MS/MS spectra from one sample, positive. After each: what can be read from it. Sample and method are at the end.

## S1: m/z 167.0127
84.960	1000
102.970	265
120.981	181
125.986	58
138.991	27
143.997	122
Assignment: Reads as inorganic or metal-containing ion. Confidence 0.80. Eluted at 461 s.

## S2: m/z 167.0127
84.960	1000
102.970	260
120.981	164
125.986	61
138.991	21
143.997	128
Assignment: Reads as inorganic or metal-containing ion. Confidence 0.80. Eluted at 473 s.

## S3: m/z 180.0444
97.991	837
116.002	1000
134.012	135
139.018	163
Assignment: Likely calcium adduct ion: CaC6H10N3O+. Confidence 0.90. Eluted at 494 s.

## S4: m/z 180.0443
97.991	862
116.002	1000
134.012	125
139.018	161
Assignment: Likely calcium adduct ion: CaC6H10N3O+. Confidence 0.90. Eluted at 487 s.

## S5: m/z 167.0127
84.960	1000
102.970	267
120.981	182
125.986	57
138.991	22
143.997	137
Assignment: Reads as inorganic or metal-containing ion. Confidence 0.80. Eluted at 479 s.

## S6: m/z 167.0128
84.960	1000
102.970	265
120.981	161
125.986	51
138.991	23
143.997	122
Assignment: Reads as inorganic or metal-containing ion. Confidence 0.80. Eluted at 436 s.

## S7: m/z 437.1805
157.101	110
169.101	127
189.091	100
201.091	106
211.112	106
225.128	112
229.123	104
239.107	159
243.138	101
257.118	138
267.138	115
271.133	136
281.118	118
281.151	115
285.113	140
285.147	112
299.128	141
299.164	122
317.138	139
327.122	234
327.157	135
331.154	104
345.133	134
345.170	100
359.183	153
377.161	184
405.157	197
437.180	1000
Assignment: Ion formula probably C22H29O9+. Confidence 0.79. Eluted at 491 s.
Chance of each structure for C22H28O9 [M+H]+: COC(=O)CC(C(=O)OC)C1(C)CCC2C(=O)OC(c3ccoc3)CC2C1C(=O)OC (19%); COC(=O)C(CC(=O)O)C1(C)CCC2C(=O)OC(c3ccoc3)CC2(C)C1C(=O)OC (9%); COc1cc(CCC(OC(C)=O)C(C=COC(C)=O)=COC(C)=O)cc(OC)c1OC (5%); none of these (67%)
Peaks: 437.180: C22H29O9+ (precursor); 377.161: C20H25O7+ (loss of C2H4O2); 345.170: C20H25O5+ (loss of C2H4O4); 345.133: C19H21O6+ (loss of C3H8O3); 331.154: C19H23O5+; 327.122: C19H19O5+; 317.138: C18H21O5+; 299.164: C19H23O3+; 299.128: C18H19O4+; 285.113: C17H17O4+; 271.133: C17H19O3+; 267.138: C18H19O2+; 257.118: C16H17O3+; 243.138: C16H19O2+; 239.107: C16H15O2+; 229.123: C15H17O2+; 225.128: C16H17O+; 211.112: C15H15O+; 201.091: C13H13O2+; 189.091: C12H13O2+; 169.101: C13H13+; 157.101: C12H13+

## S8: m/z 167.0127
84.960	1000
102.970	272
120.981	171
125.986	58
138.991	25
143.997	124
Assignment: Reads as inorganic or metal-containing ion. Confidence 0.80. Eluted at 491 s.

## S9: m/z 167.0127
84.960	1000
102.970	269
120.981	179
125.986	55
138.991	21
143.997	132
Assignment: Reads as inorganic or metal-containing ion. Confidence 0.80. Eluted at 455 s.

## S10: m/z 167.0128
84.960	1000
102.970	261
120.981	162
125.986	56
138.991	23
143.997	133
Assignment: Reads as inorganic or metal-containing ion. Confidence 0.80. Eluted at 467 s.

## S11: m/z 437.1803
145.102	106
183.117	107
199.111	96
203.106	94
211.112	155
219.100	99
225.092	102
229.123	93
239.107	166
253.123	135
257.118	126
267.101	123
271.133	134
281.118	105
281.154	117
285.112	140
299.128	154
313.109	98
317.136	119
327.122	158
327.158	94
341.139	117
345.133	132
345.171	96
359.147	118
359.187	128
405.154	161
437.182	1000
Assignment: Ion formula probably C22H29O9+. Confidence 0.83. Eluted at 477 s.
Peaks: 437.182: C22H29O9+ (precursor); 405.154: C21H25O8+ (loss of CH4O); 345.133: C19H21O6+ (loss of C3H8O3); 341.139: C20H21O5+ (loss of C2H8O4); 327.158: C20H23O4+; 327.122: C19H19O5+; 299.128: C18H19O4+; 285.112: C17H17O4+; 281.154: C19H21O2+; 271.133: C17H19O3+; 257.118: C16H17O3+; 253.123: C17H17O2+; 239.107: C16H15O2+; 229.123: C15H17O2+; 225.092: C15H13O2+; 211.112: C15H15O+; 203.106: C13H15O2+; 199.111: C14H15O+; 183.117: C14H15+; 145.102: C11H13+

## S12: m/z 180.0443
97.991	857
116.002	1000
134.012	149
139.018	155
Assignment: Likely calcium adduct ion: CaC6H10N3O+. Confidence 0.90. Eluted at 459 s.

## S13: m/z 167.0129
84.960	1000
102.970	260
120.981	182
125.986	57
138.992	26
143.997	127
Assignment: Reads as inorganic or metal-containing ion. Confidence 0.80. Eluted at 442 s.

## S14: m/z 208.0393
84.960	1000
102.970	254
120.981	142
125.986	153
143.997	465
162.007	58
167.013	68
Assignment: Likely calcium adduct ion: CaC7H10N3O2+. Confidence 0.80. Eluted at 495 s.

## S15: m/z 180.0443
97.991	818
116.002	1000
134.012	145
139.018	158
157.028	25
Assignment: Likely calcium adduct ion: CaC6H10N3O+. Confidence 0.90. Eluted at 473 s.

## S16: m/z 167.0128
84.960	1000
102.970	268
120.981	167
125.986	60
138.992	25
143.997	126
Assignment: Reads as inorganic or metal-containing ion. Confidence 0.80. Eluted at 485 s.

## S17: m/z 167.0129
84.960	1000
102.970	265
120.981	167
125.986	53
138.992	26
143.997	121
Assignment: Reads as inorganic or metal-containing ion. Confidence 0.80. Eluted at 448 s.

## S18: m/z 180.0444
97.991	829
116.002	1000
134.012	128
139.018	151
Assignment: Likely calcium adduct ion: CaC6H10N3O+. Confidence 0.90. Eluted at 480 s.

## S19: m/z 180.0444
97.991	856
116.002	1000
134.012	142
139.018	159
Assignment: Likely calcium adduct ion: CaC6H10N3O+. Confidence 0.90. Eluted at 466 s.

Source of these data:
Source given for the study: environmental samples
MS platform: Q Exactive
Preparation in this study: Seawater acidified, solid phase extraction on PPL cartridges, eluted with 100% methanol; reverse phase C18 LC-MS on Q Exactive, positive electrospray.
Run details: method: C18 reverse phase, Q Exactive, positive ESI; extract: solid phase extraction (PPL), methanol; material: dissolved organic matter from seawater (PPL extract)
Project: Lab ETNP 2017 and 2018
MassIVE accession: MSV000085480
